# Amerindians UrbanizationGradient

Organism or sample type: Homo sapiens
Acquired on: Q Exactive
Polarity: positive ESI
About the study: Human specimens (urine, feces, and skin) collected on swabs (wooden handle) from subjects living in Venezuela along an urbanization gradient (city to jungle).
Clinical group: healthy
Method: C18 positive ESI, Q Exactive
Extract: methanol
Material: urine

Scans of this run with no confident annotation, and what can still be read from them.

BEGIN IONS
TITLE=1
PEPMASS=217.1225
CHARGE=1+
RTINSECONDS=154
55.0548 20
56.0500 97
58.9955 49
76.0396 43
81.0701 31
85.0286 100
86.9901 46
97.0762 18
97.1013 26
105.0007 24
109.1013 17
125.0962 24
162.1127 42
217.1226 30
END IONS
Best ion formula, uncertain: C14H17O2+.

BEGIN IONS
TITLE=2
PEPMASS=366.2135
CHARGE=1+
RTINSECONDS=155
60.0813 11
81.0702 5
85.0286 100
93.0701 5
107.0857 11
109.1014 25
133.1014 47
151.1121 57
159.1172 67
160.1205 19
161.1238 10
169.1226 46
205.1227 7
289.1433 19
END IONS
Low-mass fragments fit 159.1172 C12H15+, 151.1121 C10H15O+, 133.1014 C10H13+, 109.1014 C8H13+, 107.0857 C8H11+, 93.0701 C7H9+, 85.0286 C4H5O2+, 81.0702 C6H9+, 60.0813 C3H10N+. Often a marker: 85.0286 (the acylcarnitine marker); isomers are possible. Ranked ion formulas (unconfirmed): C16H32NO8+ (score 0.23, explains 83%). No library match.

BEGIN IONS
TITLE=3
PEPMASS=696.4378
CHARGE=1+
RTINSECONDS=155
87.0443 15 C4H7O2+
89.0599 100 C4H9O2+ from *CCOCCO
131.0704 5 C6H11O3+
133.0861 59 C6H13O3+ from *CCOCCOCCO
177.1124 15 C8H17O4+ from *CCOCCOCCOCCO
END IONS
Likely HO-PEG15-OH, OCCOCCOCCOCCOCCOCCOCCOCCOCCOCCOCCOCCOCCOCCOCCO (C30H62O16, [M+NH4]+). Class: Organooxygen compounds. Confidence 0.89.
Chance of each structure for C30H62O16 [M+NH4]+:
  0.89 HO-PEG15-OH, OCCOCCOCCOCCOCCOCCOCCOCCOCCOCCOCCOCCOCCOCCOCCO
  0.11 none of these

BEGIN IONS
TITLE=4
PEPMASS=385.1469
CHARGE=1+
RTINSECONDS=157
107.0857 5 C8H11+
133.1013 44 C10H13+
137.0962 19 C9H13O+
149.1326 4 C11H17+
191.1432 18 C13H19O+
209.1151 100 C10H18NaO3+
210.1184 5
385.1463 9 precursor
END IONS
Likely formula C16H26O9 ([M+Na]+, ion C16H26NaO9+). Confidence 0.89.

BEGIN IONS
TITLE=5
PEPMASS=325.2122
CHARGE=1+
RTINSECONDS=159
59.0497 7 C3H7O+
69.0451 6 C3H5N2+
76.0397 22 C2H6NO2+
85.0286 8 C4H5O2+
108.0479 11
119.0857 12 C9H11+
145.1012 6 C11H13+
159.1171 97 C12H15+
160.1205 7
162.0552 6 C9H8NO2+
191.1069 29 C12H15O2+
244.1334 11 C15H18NO2+ (loss of C2H11NO2)
260.1283 7
262.1438 100 C15H20NO3+ (loss of C2H9NO)
END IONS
Best ion formula, uncertain: C17H29N2O4+. Confidence 0.63.

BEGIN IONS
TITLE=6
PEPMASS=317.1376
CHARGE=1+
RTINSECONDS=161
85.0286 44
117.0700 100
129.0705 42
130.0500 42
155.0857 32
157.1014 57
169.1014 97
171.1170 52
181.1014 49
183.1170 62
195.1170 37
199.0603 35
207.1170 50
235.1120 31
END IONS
Mass differences fit C6H10O5 to 155.0857. Low-mass fragments fit 171.1170 C13H15+, 169.1014 C13H13+, 157.1014 C12H13+, 155.0857 C12H11+, 130.0500 C5H8NO3+, 129.0705 C10H9+, 117.0700 C9H9+, 85.0286 C4H5O2+. No formula scored well. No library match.

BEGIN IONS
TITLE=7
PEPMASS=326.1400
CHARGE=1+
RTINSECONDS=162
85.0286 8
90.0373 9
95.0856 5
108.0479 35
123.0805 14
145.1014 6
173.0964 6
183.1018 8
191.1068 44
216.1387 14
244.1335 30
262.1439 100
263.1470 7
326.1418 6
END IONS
Best ion formula, uncertain: C19H20NO4+. A better scan would help confirm this.

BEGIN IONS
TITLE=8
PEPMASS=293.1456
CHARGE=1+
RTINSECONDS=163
93.0700 5 C7H9+
105.0700 6 C8H9+
107.0857 4 C8H11+
120.0810 5 C8H10N+
133.1014 4 C10H13+
145.1013 6 C11H13+
151.0481 10 C5H8N2NaO2+
152.0321 12 C5H7NNaO3+
159.1172 4 C12H15+
169.0585 12 C5H10N2NaO3+
257.1173 4
275.1279 6
276.1206 11 C13H19NNaO4+ (loss of NH3)
293.1469 100 precursor
END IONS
Best ion formula, uncertain: C13H22N2NaO4+. A better scan would help confirm this. Confidence 0.64.

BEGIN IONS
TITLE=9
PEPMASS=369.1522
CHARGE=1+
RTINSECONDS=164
59.0497 5 C3H7O+
60.0813 4
85.0286 17 C4H5O2+
119.0856 6 C9H11+
131.0704 5 C6H11O3+
147.0806 3 C10H11O+
181.0109 4 C6H6NaO5+
189.0911 4 C12H13O2+
193.1201 82 C10H18NaO2+
194.1235 4
199.0214 15 C6H8NaO6+
217.0323 4 C6H10NaO7+
369.1525 100 precursor
END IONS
Likely formula C16H26O8 ([M+Na]+, ion C16H26NaO8+). Confidence 0.90.

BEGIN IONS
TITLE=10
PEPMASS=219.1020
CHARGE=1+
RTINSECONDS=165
56.0501 25
91.0543 4 C7H7+
97.0762 4
107.0492 7 C7H7O+
117.0700 7 C9H9+
119.0856 4 C9H11+
145.1014 46 C11H13+ (loss of C2H2O3)
155.0858 21 C12H11+ (loss of CH2O2 + H2O)
159.1171 6
163.0756 64 C10H11O2+ (loss of C3H4O)
173.0964 64 C12H13O+ (loss of CH2O2)
191.1068 35 C12H15O2+ (loss of CO)
201.1276 4
219.1020 100 precursor
END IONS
Ion formula C13H15O3+; adduct and structure open. Class: Phenylpropanoic acids. Confidence 1.00.
Chance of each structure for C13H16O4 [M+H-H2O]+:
  0.30 Ibuprofen carboxy acid, CC(Cc1ccc(C(C)C(=O)O)cc1)C(=O)O
  0.70 none of these

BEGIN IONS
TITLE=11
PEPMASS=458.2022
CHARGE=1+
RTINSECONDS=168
89.0599 5 C4H9O2+
117.0699 7 C9H9+
145.1014 6 C11H13+
159.1171 25 C12H15+
163.0755 17 C10H11O2+
177.1276 100 C12H17O+
191.1068 14 C12H15O2+
205.1227 9 C13H17O2+
219.1021 14 C13H15O3+
281.1722 13
282.1731 6
END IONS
Best ion formula, uncertain: C21H32NO10+. Confidence 0.82.

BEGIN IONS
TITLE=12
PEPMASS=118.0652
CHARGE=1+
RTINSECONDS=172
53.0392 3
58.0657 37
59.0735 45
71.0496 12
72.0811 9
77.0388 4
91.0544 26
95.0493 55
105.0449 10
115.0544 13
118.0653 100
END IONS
Ion formula C8H8N+; adduct and structure open.

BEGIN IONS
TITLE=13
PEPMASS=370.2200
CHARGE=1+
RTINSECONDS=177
60.0813 25 C3H10N+
85.0287 85 C4H5O2+
107.0493 18 C7H7O+
121.1014 10 C9H13+
131.0856 10 C10H11+
144.1020 8 C7H14NO2+
145.1015 26 C11H13+
149.0964 8 C10H13O+
155.0858 8 C12H11+
163.1121 11 C11H15O+
173.0964 24 C12H13O+
191.1069 48 C12H15O2+
195.1363 9
370.2234 100 precursor
END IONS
A weak lead: CAR 12:3;O2, C19H31NO6, [M+H]+. Confidence 0.51.

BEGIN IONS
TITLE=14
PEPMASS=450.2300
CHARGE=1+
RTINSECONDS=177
85.0286 50 C4H5O2+
93.0700 22 C7H9+
95.0857 25 C7H11+
111.0807 47 C7H11O+
119.0857 25 C9H11+
123.0806 16 C8H11O+
139.0756 100 C8H11O2+
157.0864 27 C8H13O3+
159.1172 23 C12H15+
161.1328 56 C12H17+
175.1484 27 C13H19+
203.1435 60 C14H19O+
221.1541 78 C14H21O2+
239.1646 50 C14H23O3+
END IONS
Likely formula C20H32O10 ([M+NH4]+, ion C20H36NO10+). Confidence 0.80.

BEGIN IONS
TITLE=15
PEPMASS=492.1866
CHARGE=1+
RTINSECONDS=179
107.0493 48 C7H7O+
133.0650 100 C9H9O+
145.0650 6 C10H9O+
149.0600 11 C9H9O2+
245.0964 6 C18H13O+
263.1068 30 C18H15O2+
281.1173 57 C18H17O3+
282.1206 5
299.1277 79 C18H19O4+
300.1308 7
END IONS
Tentatively Enterolactone 3''-glucuronide, O=C1OCC(Cc2cccc(OC3OC(C(=O)O)C(O)C(O)C3O)c2)C1Cc1cccc(O)c1 or a related isomer (C24H26O10, [M+NH4]+). Class: Lignan glycosides. Confidence 0.52.
Chance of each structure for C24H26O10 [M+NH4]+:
  0.26 Enterolactone 3''-glucuronide, O=C1OCC(Cc2cccc(OC3OC(C(=O)O)C(O)C(O)C3O)c2)C1Cc1cccc(O)c1
  0.24 Enterolactone 3'-glucuronide, O=C1OCC(Cc2cccc(O)c2)C1Cc1cccc(OC2OC(C(=O)O)C(O)C(O)C2O)c1
  0.50 none of these

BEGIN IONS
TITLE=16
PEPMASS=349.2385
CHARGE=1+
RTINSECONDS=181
85.0287 39 C4H5O2+
125.0234 21 C6H5O3+
130.0501 60
159.1172 22 C12H15+
162.0223 51
175.1121 21 C12H15O+
253.1953 40 C19H25+ (loss of C2H8O4)
271.2056 44 C19H27O+ (loss of C2H6O3)
283.2056 39 C20H27O+ (loss of CH6O3)
295.2055 48 C21H27O+ (loss of 3 H2O)
301.2161 98 C20H29O2+ (loss of CH4O2)
313.2158 53 C21H29O2+ (loss of 2 H2O)
319.2267 21 C20H31O3+ (loss of CH2O)
331.2269 100 C21H31O3+ (loss of H2O)
END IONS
[M+H]+ of C21H32O4; best candidate, uncertain: Alfadolone, CC12CC(=O)C3C(CCC4CC(O)CCC43C)C1CCC2C(=O)CO. Class: Steroids and steroid derivatives. Confidence 0.51.
Chance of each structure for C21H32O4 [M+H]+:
  0.51 Alfadolone, CC12CC(=O)C3C(CCC4CC(O)CCC43C)C1CCC2C(=O)CO
  0.19 CC(=O)C1(O)CCC2C3CCC4CC(O)CCC4(C)C3C(=O)CC21C
  0.05 CC12CCC3C(CCC4=CC(=O)CC(O)C43C)C1CCC2C(O)CO
  0.03 CC(=O)C1CCC2C3CCC4CC(O)C(O)CC4(C)C3C(=O)CC12C
  0.22 none of these

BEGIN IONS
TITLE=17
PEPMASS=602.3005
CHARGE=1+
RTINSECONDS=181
84.0446 11 C4H6NO+
98.0602 4 C5H8NO+
126.0552 46 C6H8NO2+
133.1014 11 C10H13+
138.0552 100 C7H8NO2+
144.0658 20 C6H10NO3+
168.0658 34 C8H10NO3+
186.0764 33 C8H12NO4+
204.0871 68 C8H14NO5+
283.2421 7 C21H31+
END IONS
Best ion formula, uncertain: C29H48NO10S+. Confidence 0.61.

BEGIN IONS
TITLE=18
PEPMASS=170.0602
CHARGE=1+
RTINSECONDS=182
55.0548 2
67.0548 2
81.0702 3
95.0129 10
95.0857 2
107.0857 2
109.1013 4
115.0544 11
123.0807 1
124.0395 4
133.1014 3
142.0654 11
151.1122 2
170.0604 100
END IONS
Ion formula C11H8NO+; adduct and structure open. A better scan would help confirm this.

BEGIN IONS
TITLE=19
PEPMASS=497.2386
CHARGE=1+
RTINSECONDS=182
81.0702 9 C6H9+
117.0701 15 C9H9+
141.0185 7 C6H5O4+
143.0859 6 C11H11+
159.1172 14 C12H15+
199.1484 21 C15H19+
227.1436 23 C16H19O+
239.1799 33 C18H23+
245.1539 9 C16H21O2+
257.1903 100 C18H25O+
258.1935 7
285.1849 49 C19H25O2+
303.1954 61 C19H27O3+
321.1101 40
END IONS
Likely formula C25H36O10 ([M+H]+, ion C25H37O10+). Confidence 0.86.

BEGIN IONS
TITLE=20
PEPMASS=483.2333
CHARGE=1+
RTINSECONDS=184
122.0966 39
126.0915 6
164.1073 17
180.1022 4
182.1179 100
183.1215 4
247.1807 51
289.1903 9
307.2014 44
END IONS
Mass differences fit C6H8O6 to 307.2014. Low-mass fragments fit 122.0966 C8H12N+. No formula scored well. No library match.

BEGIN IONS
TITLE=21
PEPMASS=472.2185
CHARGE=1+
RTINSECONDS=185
141.0184 8 C6H5O4+
165.0913 100 C10H13O2+
166.0946 4
261.1486 15 C16H21O3+
279.1590 22 C16H23O4+
END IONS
[M+NH4]+ of C22H30O10; probably alpha-CEHC glucuronide, Cc1c(C)c2c(c(C)c1OC1OC(C(=O)O)C(O)C(O)C1O)CCC(C)(CCC(=O)O)O2 or a near isomer. Class: Organooxygen compounds. Confidence 0.86.
Chance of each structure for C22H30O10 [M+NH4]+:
  0.36 alpha-CEHC glucuronide, Cc1c(C)c2c(c(C)c1OC1OC(C(=O)O)C(O)C(O)C1O)CCC(C)(CCC(=O)O)O2
  0.64 none of these

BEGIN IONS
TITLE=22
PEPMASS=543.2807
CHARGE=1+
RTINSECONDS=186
85.0286 6 C4H5O2+
141.0184 36 C6H5O4+
149.1327 7 C11H17+
159.0291 9 C6H7O5+
161.0963 11 C11H13O+
175.1120 6 C12H15O+
253.1952 28 C19H25+
271.2057 68 C19H27O+
283.2055 11 C20H27O+
295.2054 13 C21H27O+
313.2159 31 C21H29O2+
331.2269 100 C21H31O3+
332.2303 8
349.2382 9 C21H33O4+
END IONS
Tentatively Cortolone-3-glucuronide, CC12CC(OC3OC(C(=O)O)C(O)C(O)C3O)CCC1CCC1C2C(=O)CC2(C)C1CCC2(O)C(O)CO or a related isomer (C27H42O11, [M+H]+). Class: Steroids and steroid derivatives. Confidence 0.51.
Chance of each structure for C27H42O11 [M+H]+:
  0.23 CC12CCC(OC3OC(C(=O)O)C(O)C(O)C3O)CC1CCC1C2C(=O)CC2(C)C1CCC2(O)C(O)CO
  0.13 Cortolone-3-glucuronide, CC12CC(OC3OC(C(=O)O)C(O)C(O)C3O)CCC1CCC1C2C(=O)CC2(C)C1CCC2(O)C(O)CO
  0.05 CC12CCC(O)CC1CCC1C2C(O)CC2(C)C1CCC2(O)C(=O)COC1OC(C(=O)O)C(O)C(O)C1O
  0.59 none of these

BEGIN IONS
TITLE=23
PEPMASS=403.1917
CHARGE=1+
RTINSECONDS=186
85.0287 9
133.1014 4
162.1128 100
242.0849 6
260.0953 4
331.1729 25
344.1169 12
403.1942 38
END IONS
Low-mass fragments fit 162.1128 C7H16NO3+, 85.0287 C4H5O2+. No formula scored well. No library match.

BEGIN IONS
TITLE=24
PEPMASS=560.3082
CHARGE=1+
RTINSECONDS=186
60.0813 21
85.0286 98 C4H5O2+
121.1014 13 C9H13+
130.0654 12
131.0704 17 C6H11O3+
141.0184 39 C6H5O4+
163.1484 20 C12H19+
253.1952 18 C19H25+
271.2057 56 C19H27O+
313.2159 30
331.2269 99 C21H31O3+
349.2372 16 C21H33O4+
384.2752 100 C21H38NO5+
560.3075 31 precursor
END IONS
Ion formula C27H46NO11+; adduct and structure open. A better scan would help confirm this. Confidence 0.92.

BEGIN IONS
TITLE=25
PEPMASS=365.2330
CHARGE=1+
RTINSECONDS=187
95.0856 12 C7H11+
121.0649 15 C8H9O+
149.1327 24 C11H17+
159.1172 14 C12H15+
175.1121 12 C12H15O+
225.1641 22
243.1745 24 C17H23O+
269.1900 24 C19H25O+ (loss of C2H8O4)
293.1896 13 C21H25O+ (loss of H8O4)
299.2004 29 C20H27O2+ (loss of CH6O3)
311.2002 45 C21H27O2+ (loss of 3 H2O)
317.2112 21 C20H29O3+ (loss of CH4O2)
329.2113 100 C21H29O3+ (loss of 2 H2O)
347.2224 81 C21H31O4+ (loss of H2O)
END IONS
Tentatively Tetrahydrocortisone, CC12CCC(O)CC1CCC1C2C(=O)CC2(C)C1CCC2(O)C(=O)CO or a related isomer (C21H32O5, [M+H]+). Class: Steroids and steroid derivatives. Confidence 0.65.
Chance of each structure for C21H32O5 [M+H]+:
  0.44 Tetrahydrocortisone, CC12CCC(O)CC1CCC1C2C(=O)CC2(C)C1CCC2(O)C(=O)CO
  0.09 18-Hydroxy-11-dehydrotetrahydrocorticosterone, CC12CCC(O)CC1CCC1C2C(=O)CC2(CO)C(C(=O)CO)CCC12
  0.04 CC12C=CC(=O)CC1CCC1C2CCC2(C)C1C(O)CC2(O)C(O)CO
  0.04 CC12C(=CC(=O)CC1O)CCC1C2CCC2(C)C1CCC2(O)C(O)CO
  0.39 none of these

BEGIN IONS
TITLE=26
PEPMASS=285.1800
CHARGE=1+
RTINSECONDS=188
55.0548 10 C4H7+
83.0607 14 C4H7N2+
84.0447 34 C4H6NO+
85.0287 29 C4H5O2+
97.1014 14 C7H13+
125.0963 20 C8H13O+
129.0659 7 C5H9N2O2+
130.0501 27 C5H8NO3+
142.1229 10 C8H16NO+
143.0817 30 C6H11N2O2+
144.0658 100 C6H10NO3+
147.0766 12 C5H11N2O3+
161.0942 15
285.1824 10 precursor
END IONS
Likely formula C14H24N2O4 ([M+H]+, ion C14H25N2O4+). Confidence 0.73.

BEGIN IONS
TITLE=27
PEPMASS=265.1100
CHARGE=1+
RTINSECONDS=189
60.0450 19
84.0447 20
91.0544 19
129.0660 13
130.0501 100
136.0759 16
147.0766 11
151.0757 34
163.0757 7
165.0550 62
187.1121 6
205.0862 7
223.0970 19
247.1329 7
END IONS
Ion formula C11H21O5S+; adduct and structure open. This ion alone may not settle the call. Much of the strong signal is not assigned to this ion.

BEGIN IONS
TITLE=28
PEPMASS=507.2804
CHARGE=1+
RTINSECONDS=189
81.0702 25 C6H9+
93.0701 25 C7H9+
95.0857 42 C7H11+
107.0856 19 C8H11+
109.1014 16 C8H13+
113.0962 16 C7H13O+
121.1013 33 C9H13+
135.1170 40 C10H15+
139.1119 13 C9H15O+
149.1327 17 C11H17+
159.1171 20 C12H15+
259.2057 22 C18H27O+
277.2163 100 C18H29O2+
295.2285 25 C18H31O3+
END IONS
Likely formula C24H42O11 ([M+H]+, ion C24H43O11+). Confidence 0.81.

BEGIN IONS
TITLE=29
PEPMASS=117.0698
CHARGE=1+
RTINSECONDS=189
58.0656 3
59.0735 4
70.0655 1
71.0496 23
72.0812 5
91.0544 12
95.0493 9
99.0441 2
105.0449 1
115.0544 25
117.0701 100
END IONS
Ion formula C9H9+; adduct and structure open. A better scan would help confirm this.
